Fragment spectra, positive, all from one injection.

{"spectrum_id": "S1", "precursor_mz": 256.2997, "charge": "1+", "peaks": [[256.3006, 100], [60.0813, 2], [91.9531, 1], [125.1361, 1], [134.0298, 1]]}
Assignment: Composition C17H38N+; not identified further. RT 1426 s. Collision energy 27.5.

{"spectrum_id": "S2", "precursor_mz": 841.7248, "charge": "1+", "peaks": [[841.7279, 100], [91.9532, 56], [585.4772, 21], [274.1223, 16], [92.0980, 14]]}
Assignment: Composition C52H98NaO6+; not identified further. Another ion of the same compound would help confirm this. RT 1255 s. Collision energy 27.5.

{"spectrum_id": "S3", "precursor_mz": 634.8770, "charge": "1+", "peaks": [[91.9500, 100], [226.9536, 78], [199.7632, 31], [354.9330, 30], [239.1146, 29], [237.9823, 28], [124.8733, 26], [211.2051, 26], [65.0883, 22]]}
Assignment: Reads as inorganic or metal-containing ion. Confidence 0.65. RT 1436 s. Collision energy 27.5.

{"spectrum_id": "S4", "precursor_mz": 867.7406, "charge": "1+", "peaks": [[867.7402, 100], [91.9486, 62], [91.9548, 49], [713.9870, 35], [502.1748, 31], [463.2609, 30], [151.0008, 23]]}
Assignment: Composition C54H100NaO6+; not identified further. Another ion of the same compound would help confirm this. Much of the strong signal is not assigned to this ion. RT 1258 s. Collision energy 27.5.

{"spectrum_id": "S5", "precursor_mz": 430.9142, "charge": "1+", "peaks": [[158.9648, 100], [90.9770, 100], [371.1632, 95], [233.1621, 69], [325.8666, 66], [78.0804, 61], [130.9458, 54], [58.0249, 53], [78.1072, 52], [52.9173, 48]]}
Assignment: Reads as inorganic or metal-containing ion. This scan alone may not settle the call. Confidence 0.78. RT 1370 s. Collision energy 27.5.

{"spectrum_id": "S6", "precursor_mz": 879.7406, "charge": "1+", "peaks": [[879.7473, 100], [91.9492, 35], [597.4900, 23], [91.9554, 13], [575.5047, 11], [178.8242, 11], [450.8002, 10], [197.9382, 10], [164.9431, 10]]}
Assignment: Composition C55H100NaO6+; not identified further. Another ion of the same compound would help confirm this. RT 1248 s. Collision energy 27.5.

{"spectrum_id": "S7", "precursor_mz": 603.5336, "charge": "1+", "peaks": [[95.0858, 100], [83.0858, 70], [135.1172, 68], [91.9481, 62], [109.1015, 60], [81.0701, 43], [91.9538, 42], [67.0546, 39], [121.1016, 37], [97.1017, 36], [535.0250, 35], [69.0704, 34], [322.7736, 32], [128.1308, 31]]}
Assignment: Ion C39H71O4+, likely [M+H-H2O]+ of C39H72O5; structure open. Confidence 0.74. RT 1265 s. Collision energy 27.5.
Assigned peaks: 67.0546: C5H7+; 69.0704: C5H9+; 81.0701: C6H9+; 83.0858: C6H11+; 95.0858: C7H11+; 97.1017: C7H13+; 109.1015: C8H13+; 121.1016: C9H13+; 135.1172: C10H15+

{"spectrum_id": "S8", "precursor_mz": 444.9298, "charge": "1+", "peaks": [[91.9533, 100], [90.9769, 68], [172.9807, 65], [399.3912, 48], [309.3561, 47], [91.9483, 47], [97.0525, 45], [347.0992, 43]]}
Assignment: Reads as inorganic or metal-containing ion. This scan alone may not settle the call. Confidence 0.78. RT 1414 s. Collision energy 27.5.

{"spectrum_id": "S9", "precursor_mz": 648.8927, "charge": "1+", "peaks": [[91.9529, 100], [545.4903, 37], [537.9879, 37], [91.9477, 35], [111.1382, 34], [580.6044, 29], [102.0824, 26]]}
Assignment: Reads as inorganic or metal-containing ion. Confidence 0.65. RT 1420 s. Collision energy 27.5.

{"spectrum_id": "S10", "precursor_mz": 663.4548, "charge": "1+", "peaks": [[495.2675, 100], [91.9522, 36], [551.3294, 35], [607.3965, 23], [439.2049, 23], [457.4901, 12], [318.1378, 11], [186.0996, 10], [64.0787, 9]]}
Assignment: [M+H]+ of C42H63O4P, probably Tris(2,4-di-tert-butylphenyl)phosphate, CC(C)(C)c1ccc(OP(=O)(Oc2ccc(C(C)(C)C)cc2C(C)(C)C)Oc2ccc(C(C)(C)C)cc2C(C)(C)C)c(C(C)(C)C)c1. Confidence 0.74. RT 1355 s. Collision energy 27.5.
Structure candidates for C42H63O4P [M+H]+, most likely first: Tris(2,4-di-tert-butylphenyl)phosphate, CC(C)(C)c1ccc(OP(=O)(Oc2ccc(C(C)(C)C)cc2C(C)(C)C)Oc2ccc(C(C)(C)C)cc2C(C)(C)C)c(C(C)(C)C)c1, p=74%; tris(3,5-ditert-butylphenyl) phosphate, CC(C)(C)c1cc(OP(=O)(Oc2cc(C(C)(C)C)cc(C(C)(C)C)c2)Oc2cc(C(C)(C)C)cc(C(C)(C)C)c2)cc(C(C)(C)C)c1, p=4%; not listed, p=22%
Assigned peaks: 439.2049: C26H32O4P+; 495.2675: C30H40O4P+ loss of C12H24; 551.3294: C34H48O4P+ loss of C8H16; 607.3965: C38H56O4P+ loss of C4H8

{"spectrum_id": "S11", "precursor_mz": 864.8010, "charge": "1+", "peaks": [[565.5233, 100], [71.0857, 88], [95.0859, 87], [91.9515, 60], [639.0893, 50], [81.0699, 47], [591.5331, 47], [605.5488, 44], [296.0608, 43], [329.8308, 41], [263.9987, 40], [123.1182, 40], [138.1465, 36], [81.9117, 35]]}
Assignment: Best ion formula, uncertain: C54H106NO6+. RT 1277 s. Collision energy 27.5.
Assigned peaks: 71.0857: C5H11+; 81.0699: C6H9+; 95.0859: C7H11+; 123.1182: C9H15+; 565.5233: C36H69O4+; 591.5331: C38H71O4+; 605.5488: C39H73O4+

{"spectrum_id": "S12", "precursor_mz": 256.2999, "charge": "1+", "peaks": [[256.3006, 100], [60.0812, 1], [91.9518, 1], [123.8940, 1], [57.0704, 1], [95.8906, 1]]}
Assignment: [M]+ of C17H38N; a weak lead is Trimethyltetradecylammonium, CCCCCCCCCCCCCC[N+](C)(C)C or something close to it. RT 1395 s. Collision energy 27.5.

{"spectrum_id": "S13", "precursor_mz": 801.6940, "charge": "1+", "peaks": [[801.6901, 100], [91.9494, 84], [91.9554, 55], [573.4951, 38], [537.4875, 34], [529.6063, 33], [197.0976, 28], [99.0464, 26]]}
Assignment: Best ion formula, uncertain: C49H94NaO6+. Another ion of the same compound would help confirm this. Much of the strong signal is not assigned to this ion. RT 1240 s. Collision energy 27.5.

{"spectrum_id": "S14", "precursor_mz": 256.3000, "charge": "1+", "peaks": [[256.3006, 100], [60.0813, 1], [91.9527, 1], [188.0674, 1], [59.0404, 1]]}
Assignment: Composition C17H38N+; not identified further. RT 1325 s. Collision energy 27.5.

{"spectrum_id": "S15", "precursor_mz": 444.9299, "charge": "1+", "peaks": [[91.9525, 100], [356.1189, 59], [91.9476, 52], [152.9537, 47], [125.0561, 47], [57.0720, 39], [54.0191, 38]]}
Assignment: Reads as inorganic or metal-containing ion. This scan alone may not settle the call. Confidence 0.78. RT 1369 s. Collision energy 27.5.

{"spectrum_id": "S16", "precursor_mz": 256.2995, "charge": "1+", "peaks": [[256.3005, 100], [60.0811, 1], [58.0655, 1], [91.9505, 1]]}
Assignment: [M]+ of C17H38N; probably Trimethyltetradecylammonium, CCCCCCCCCCCCCC[N+](C)(C)C or a near isomer. Confidence 0.81. RT 1297 s. Collision energy 27.5.
Structure candidates for C17H38N [M]+, most likely first: Trimethyltetradecylammonium, CCCCCCCCCCCCCC[N+](C)(C)C, p=46%; not listed, p=54%
Assigned peaks: 58.0655: C3H8N+ loss of C14H30; 60.0811: C3H10N+ loss of C14H28; 256.3005: C17H38N+ (precursor)

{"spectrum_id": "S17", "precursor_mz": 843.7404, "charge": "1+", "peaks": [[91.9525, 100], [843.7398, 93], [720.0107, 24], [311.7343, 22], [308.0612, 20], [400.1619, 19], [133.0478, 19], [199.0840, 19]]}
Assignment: Composition C52H100NaO6+; not identified further. Another ion of the same compound would help confirm this. Much of the strong signal is not assigned to this ion. RT 1277 s. Collision energy 27.5.

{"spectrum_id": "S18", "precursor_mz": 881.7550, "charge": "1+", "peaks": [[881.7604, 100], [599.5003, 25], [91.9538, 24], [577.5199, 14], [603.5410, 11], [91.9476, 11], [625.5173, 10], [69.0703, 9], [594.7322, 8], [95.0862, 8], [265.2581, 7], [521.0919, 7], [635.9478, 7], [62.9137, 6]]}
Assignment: Best ion formula, uncertain: C55H102NaO6+. RT 1270 s. Collision energy 27.5.
Assigned peaks: 69.0703: C5H9+; 95.0862: C7H11+; 599.5003: C37H68NaO4+; 603.5410: C39H71O4+; 625.5173: C39H70NaO4+; 881.7604: C55H102NaO6+ (precursor)

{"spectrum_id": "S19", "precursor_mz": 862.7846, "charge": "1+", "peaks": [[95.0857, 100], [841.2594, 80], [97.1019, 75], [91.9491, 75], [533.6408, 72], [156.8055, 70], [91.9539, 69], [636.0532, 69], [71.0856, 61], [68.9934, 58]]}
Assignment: Best ion formula, uncertain: C54H104NO6+. Much of the strong signal is not assigned to this ion. RT 1256 s. Collision energy 27.5.

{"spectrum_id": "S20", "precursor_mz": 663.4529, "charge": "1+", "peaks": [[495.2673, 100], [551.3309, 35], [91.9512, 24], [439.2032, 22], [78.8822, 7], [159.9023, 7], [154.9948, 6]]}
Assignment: [M+H]+ of C42H63O4P, probably Tris(2,4-di-tert-butylphenyl)phosphate, CC(C)(C)c1ccc(OP(=O)(Oc2ccc(C(C)(C)C)cc2C(C)(C)C)Oc2ccc(C(C)(C)C)cc2C(C)(C)C)c(C(C)(C)C)c1. Confidence 0.76. RT 1262 s. Collision energy 27.5.
Structure candidates for C42H63O4P [M+H]+, most likely first: Tris(2,4-di-tert-butylphenyl)phosphate, CC(C)(C)c1ccc(OP(=O)(Oc2ccc(C(C)(C)C)cc2C(C)(C)C)Oc2ccc(C(C)(C)C)cc2C(C)(C)C)c(C(C)(C)C)c1, p=76%; tris(3,5-ditert-butylphenyl) phosphate, CC(C)(C)c1cc(OP(=O)(Oc2cc(C(C)(C)C)cc(C(C)(C)C)c2)Oc2cc(C(C)(C)C)cc(C(C)(C)C)c2)cc(C(C)(C)C)c1, p=4%; not listed, p=20%
Assigned peaks: 439.2032: C26H32O4P+; 495.2673: C30H40O4P+ loss of C12H24; 551.3309: C34H48O4P+ loss of C8H16

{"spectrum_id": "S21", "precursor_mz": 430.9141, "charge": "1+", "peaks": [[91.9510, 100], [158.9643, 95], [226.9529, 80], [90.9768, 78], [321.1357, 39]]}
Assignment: Reads as inorganic or metal-containing ion. Confidence 0.80. RT 1418 s. Collision energy 27.5.

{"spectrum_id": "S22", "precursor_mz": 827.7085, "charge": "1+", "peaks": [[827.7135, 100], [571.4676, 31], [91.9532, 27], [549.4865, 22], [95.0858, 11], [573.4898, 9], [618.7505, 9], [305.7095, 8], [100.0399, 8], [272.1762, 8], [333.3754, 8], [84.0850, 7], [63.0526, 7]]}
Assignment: Best ion formula, uncertain: C51H96NaO6+. RT 1248 s. Collision energy 27.5.
Assigned peaks: 95.0858: C7H11+; 571.4676: C35H64NaO4+; 827.7135: C51H96NaO6+ (precursor)

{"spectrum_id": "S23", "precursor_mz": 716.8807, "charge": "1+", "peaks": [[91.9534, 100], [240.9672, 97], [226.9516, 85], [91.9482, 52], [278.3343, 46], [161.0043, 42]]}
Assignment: Probably not a sample metabolite as such: salt cluster ion, C11H12O20Na11+. Confidence 0.66. RT 1436 s. Collision energy 27.5.

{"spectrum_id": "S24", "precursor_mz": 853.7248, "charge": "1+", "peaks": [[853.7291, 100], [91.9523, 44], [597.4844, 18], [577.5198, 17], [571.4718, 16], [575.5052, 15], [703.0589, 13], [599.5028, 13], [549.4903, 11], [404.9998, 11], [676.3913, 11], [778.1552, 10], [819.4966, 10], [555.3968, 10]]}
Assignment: Composition C53H98NaO6+; not identified further. Another ion of the same compound would help confirm this. RT 1248 s. Collision energy 27.5.

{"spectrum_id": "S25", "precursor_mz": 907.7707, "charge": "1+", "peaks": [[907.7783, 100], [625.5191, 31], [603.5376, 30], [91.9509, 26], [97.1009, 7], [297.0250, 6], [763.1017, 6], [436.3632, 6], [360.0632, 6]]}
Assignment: Best ion formula, uncertain: C57H104NaO6+. RT 1272 s. Collision energy 27.5.
Assigned peaks: 97.1009: C7H13+; 907.7783: C57H104NaO6+ (precursor)

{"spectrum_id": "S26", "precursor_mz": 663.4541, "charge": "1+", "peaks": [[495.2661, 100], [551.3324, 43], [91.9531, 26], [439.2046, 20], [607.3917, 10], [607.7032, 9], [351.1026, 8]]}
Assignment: [M+H]+ of C42H63O4P; probably Tris(2,4-di-tert-butylphenyl)phosphate, CC(C)(C)c1ccc(OP(=O)(Oc2ccc(C(C)(C)C)cc2C(C)(C)C)Oc2ccc(C(C)(C)C)cc2C(C)(C)C)c(C(C)(C)C)c1 or a near isomer. Confidence 0.74. RT 1305 s. Collision energy 27.5.
Structure candidates for C42H63O4P [M+H]+, most likely first: Tris(2,4-di-tert-butylphenyl)phosphate, CC(C)(C)c1ccc(OP(=O)(Oc2ccc(C(C)(C)C)cc2C(C)(C)C)Oc2ccc(C(C)(C)C)cc2C(C)(C)C)c(C(C)(C)C)c1, p=39%; tris(3,5-ditert-butylphenyl) phosphate, CC(C)(C)c1cc(OP(=O)(Oc2cc(C(C)(C)C)cc(C(C)(C)C)c2)Oc2cc(C(C)(C)C)cc(C(C)(C)C)c2)cc(C(C)(C)C)c1, p=4%; not listed, p=57%
Assigned peaks: 439.2046: C26H32O4P+; 495.2661: C30H40O4P+ loss of C12H24; 551.3324: C34H48O4P+ loss of C8H16; 607.3917: C38H56O4P+ loss of C4H8

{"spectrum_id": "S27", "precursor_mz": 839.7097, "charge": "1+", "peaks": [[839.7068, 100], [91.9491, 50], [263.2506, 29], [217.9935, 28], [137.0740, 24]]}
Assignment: Composition C52H96NaO6+; not identified further. Another ion of the same compound would help confirm this. Much of the strong signal is not assigned to this ion. RT 1232 s. Collision energy 27.5.

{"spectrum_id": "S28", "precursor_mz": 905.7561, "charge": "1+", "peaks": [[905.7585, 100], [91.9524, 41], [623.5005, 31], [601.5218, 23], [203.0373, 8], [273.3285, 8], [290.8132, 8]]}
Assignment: Best ion formula, uncertain: C59H101O6+. This scan alone may not settle the call. RT 1250 s. Collision energy 27.5.

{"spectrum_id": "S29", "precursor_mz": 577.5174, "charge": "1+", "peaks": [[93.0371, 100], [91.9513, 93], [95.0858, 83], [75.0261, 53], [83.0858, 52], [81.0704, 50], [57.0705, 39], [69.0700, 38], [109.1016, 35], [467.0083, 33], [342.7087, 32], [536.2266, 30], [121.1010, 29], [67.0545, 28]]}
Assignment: Best ion formula, uncertain: C37H69O4+. RT 1266 s. Collision energy 27.5.

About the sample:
Acquired on: Thermo Q Exactive Orbitrap
Sample: run type: blank
Study: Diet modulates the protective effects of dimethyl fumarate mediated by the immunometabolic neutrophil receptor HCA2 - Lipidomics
